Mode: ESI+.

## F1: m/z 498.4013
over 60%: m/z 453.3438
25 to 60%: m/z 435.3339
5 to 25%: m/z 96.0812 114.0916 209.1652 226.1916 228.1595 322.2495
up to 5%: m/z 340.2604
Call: Precursor loses C2H7N to 453.3438. Low-mass fragments fit 114.0916 C6H12NO+, 96.0812 C6H10N+. RT 4.5 min.

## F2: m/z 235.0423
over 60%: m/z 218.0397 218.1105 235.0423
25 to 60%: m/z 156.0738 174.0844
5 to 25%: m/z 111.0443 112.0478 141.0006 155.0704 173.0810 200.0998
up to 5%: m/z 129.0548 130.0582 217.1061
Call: Ion C12H11O3S+, likely [M+H]+ of C12H10O3S; structure open. RT 4.5 min.

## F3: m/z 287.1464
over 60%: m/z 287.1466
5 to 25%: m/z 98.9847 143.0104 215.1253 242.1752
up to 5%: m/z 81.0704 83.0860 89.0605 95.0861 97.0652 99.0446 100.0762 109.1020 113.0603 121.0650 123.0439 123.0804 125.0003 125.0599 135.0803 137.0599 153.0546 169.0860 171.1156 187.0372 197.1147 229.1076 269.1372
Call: Tentative composition C12H24NaO6+. RT 4.6 min.
Structure candidates for C12H24O6 [M+Na]+, most likely first: 18-Crown-6, C1COCCOCCOCCOCCOCCO1: 7%; CC(C)OCCOCCOCCOC(C)C(=O)O (in silico): 3%; CC(O)COC(C)COC(C)COC(C)C(=O)O (in silico): 3%; other: 87%
Annotated peaks: m/z 81.0704 C6H9+; m/z 83.0860 C6H11+; m/z 95.0861 C7H11+; m/z 97.0652 C6H9O+; m/z 99.0446 C5H7O2+; m/z 113.0603 C6H9O2+; m/z 125.0599 C7H9O2+; m/z 137.0599 C8H9O2+; m/z 153.0546 C8H9O3+; m/z 169.0860 C9H13O3+; m/z 197.1147 C9H18NaO3+ loss of C3H6O3; m/z 215.1253 C9H20NaO4+ loss of C3H4O2; m/z 287.1466 precursor

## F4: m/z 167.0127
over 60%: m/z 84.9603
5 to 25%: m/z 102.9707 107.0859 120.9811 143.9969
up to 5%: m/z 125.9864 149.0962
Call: Reads as inorganic or metal-containing ion. RT 4.6 min.

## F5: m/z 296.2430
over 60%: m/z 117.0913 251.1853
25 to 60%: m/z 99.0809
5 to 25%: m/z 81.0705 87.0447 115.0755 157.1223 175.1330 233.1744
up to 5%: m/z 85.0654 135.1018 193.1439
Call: Tentatively CCOCC(C)OCC(C)OCC(C)OCC(C)O (C14H30O5, [M+NH4]+). Class: Organooxygen compounds. RT 4.6 min.
Structure candidates for C14H30O5 [M+NH4]+, most likely first: CCOCC(C)OCC(C)OCC(C)OCC(C)O: 61%; 2-[2-[2-(2-ethoxypropoxy)propoxy]propoxy]propan-1-ol, CCOC(C)COC(C)COC(C)COC(C)CO: 6%; other: 33%
Annotated peaks: m/z 81.0705 C6H9+; m/z 87.0447 C4H7O2+; m/z 99.0809 C6H11O+; m/z 115.0755 C6H11O2+; m/z 117.0913 C6H13O2+; m/z 135.1018 C6H15O3+; m/z 157.1223 C9H17O2+; m/z 193.1439 C9H21O4+; m/z 233.1744 C12H25O4+ loss of C2H9NO; m/z 251.1853 C12H27O5+ loss of C2H7N

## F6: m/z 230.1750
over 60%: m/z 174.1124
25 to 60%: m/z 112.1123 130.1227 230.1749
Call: [M+H]+ of C12H23NO3, probably Icaridin, CCC(C)OC(=O)N1CCCCC1CCO. Class: Piperidines. RT 4.7 min.
Structure candidates for C12H23NO3 [M+H]+, most likely first: Icaridin, CCC(C)OC(=O)N1CCCCC1CCO: 81%; other: 19%
Annotated peaks: m/z 112.1123 C7H14N+; m/z 130.1227 C7H16NO+ (*N1CCCCC1CCO); m/z 174.1124 C8H16NO3+ (*OC(=O)N1CCCCC1CCO); m/z 230.1749 precursor

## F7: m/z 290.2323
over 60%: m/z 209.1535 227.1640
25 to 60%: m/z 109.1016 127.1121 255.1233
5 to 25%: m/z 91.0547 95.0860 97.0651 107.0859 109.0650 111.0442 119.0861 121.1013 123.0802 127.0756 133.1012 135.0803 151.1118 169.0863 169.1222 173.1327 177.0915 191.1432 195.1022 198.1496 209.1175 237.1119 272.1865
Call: Tentative composition C15H32NO4+. RT 4.7 min.
Annotated peaks: m/z 91.0547 C7H7+; m/z 95.0860 C7H11+; m/z 97.0651 C6H9O+; m/z 107.0859 C8H11+; m/z 109.0650 C7H9O+; m/z 109.1016 C8H13+; m/z 111.0442 C6H7O2+; m/z 119.0861 C9H11+; m/z 121.1013 C9H13+; m/z 123.0802 C8H11O+; m/z 127.0756 C7H11O2+; m/z 127.1121 C8H15O+; m/z 133.1012 C10H13+; m/z 135.0803 C9H11O+; m/z 151.1118 C10H15O+; m/z 173.1327 C13H17+; m/z 191.1432 C13H19O+ loss of C2H13NO3; m/z 209.1535 C13H21O2+ loss of C2H11NO2; m/z 227.1640 C13H23O3+ loss of C2H9NO

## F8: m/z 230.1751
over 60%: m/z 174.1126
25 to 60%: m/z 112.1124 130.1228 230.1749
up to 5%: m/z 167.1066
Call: [M+H]+ of C12H23NO3, probably Icaridin, CCC(C)OC(=O)N1CCCCC1CCO. Class: Piperidines. RT 4.8 min.
Structure candidates for C12H23NO3 [M+H]+, most likely first: Icaridin, CCC(C)OC(=O)N1CCCCC1CCO: 81%; other: 19%
Annotated peaks: m/z 112.1124 C7H14N+; m/z 130.1228 C7H16NO+ (*N1CCCCC1CCO); m/z 174.1126 C8H16NO3+ (*OC(=O)N1CCCCC1CCO); m/z 230.1749 precursor

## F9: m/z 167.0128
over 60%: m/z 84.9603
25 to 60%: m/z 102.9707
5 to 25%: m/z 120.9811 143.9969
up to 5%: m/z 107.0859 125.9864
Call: Reads as inorganic or metal-containing ion. RT 4.9 min.

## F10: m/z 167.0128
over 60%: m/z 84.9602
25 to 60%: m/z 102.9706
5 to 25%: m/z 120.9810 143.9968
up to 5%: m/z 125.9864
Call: Reads as inorganic or metal-containing ion. RT 5.0 min.

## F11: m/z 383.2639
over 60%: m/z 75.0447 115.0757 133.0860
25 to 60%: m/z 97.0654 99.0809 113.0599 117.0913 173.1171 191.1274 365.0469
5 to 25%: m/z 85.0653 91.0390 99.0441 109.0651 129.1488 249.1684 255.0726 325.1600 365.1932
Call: Ion C18H39O8+, likely [M+H]+ of C18H38O8; structure open. Class: Organooxygen compounds. RT 5.1 min.
Annotated peaks: m/z 75.0447 C3H7O2+; m/z 85.0653 C5H9O+; m/z 91.0390 C3H7O3+; m/z 97.0654 C6H9O+; m/z 99.0441 C5H7O2+; m/z 99.0809 C6H11O+; m/z 109.0651 C7H9O+; m/z 113.0599 C6H9O2+; m/z 115.0757 C6H11O2+; m/z 117.0913 C6H13O2+; m/z 133.0860 C6H13O3+; m/z 173.1171 C9H17O3+; m/z 191.1274 C9H19O4+

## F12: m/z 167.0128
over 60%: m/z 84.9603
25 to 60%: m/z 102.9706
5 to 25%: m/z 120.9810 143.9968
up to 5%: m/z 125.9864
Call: Reads as inorganic or metal-containing ion. RT 5.2 min.

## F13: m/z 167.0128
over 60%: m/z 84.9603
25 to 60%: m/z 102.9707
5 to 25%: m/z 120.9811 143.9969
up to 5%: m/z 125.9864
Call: Reads as inorganic or metal-containing ion. RT 5.3 min.

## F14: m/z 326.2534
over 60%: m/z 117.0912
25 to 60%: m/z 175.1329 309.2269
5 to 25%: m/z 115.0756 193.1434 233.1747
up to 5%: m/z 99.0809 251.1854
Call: Tentatively PPG (5), CC(O)COC(C)COC(C)COC(C)COC(C)CO or a related isomer (C15H32O6, [M+NH4]+). Class: Organooxygen compounds. RT 5.5 min.
Structure candidates for C15H32O6 [M+NH4]+, most likely first: PPG (5), CC(O)COC(C)COC(C)COC(C)COC(C)CO: 33%; OCCCOCCCOCCCOCCCOCCCO: 22%; CC(O)COCC(C)OCC(C)OCC(C)OCC(C)O (in silico): 6%; CC(O)COC(C)COCC(C)OCC(C)OCC(C)O: 4%; CC(O)COCC(C)OC(C)COCC(C)OC(C)CO: 3%; other: 32%
Annotated peaks: m/z 115.0756 C6H11O2+; m/z 117.0912 C6H13O2+; m/z 175.1329 C9H19O3+; m/z 193.1434 C9H21O4+; m/z 233.1747 C12H25O4+ loss of C3H11NO2; m/z 309.2269 C15H33O6+ loss of NH3

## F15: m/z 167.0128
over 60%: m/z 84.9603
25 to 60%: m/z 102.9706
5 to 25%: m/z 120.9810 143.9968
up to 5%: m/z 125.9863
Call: Reads as inorganic or metal-containing ion. RT 5.5 min.

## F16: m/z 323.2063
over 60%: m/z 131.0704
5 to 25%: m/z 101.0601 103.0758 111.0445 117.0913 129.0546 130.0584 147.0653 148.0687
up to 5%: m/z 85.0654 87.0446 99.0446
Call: Ion C15H31O7+, likely [M+H]+ of C15H30O7; structure open. RT 5.5 min.
Annotated peaks: m/z 85.0654 C5H9O+; m/z 99.0446 C5H7O2+; m/z 101.0601 C5H9O2+; m/z 103.0758 C5H11O2+; m/z 111.0445 C6H7O2+; m/z 117.0913 C6H13O2+; m/z 129.0546 C6H9O3+; m/z 131.0704 C6H11O3+; m/z 147.0653 C6H11O4+

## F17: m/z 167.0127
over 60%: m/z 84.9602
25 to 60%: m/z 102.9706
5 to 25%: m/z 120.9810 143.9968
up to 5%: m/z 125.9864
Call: Reads as inorganic or metal-containing ion. RT 5.7 min.

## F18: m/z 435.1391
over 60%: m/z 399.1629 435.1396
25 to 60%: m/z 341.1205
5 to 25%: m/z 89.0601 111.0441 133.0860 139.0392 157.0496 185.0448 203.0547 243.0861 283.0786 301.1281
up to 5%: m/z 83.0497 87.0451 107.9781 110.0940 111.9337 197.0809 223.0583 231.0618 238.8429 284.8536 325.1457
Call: Precursor loses HCl to 399.1629. Low-mass fragments fit 157.0496 C7H9O4+, 139.0392 C7H7O3+, 133.0860 C6H13O3+, 111.0441 C6H7O2+, 89.0601 C4H9O2+. RT 5.7 min.

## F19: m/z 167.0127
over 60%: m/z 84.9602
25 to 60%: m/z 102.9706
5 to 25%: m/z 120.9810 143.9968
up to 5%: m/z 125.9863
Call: Reads as inorganic or metal-containing ion. RT 5.8 min.

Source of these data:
Instrument: Q Exactive
This injection: method: C18 reverse phase, Q Exactive; run type: blank
Dataset: DOM samples from Aruba 2019
Repository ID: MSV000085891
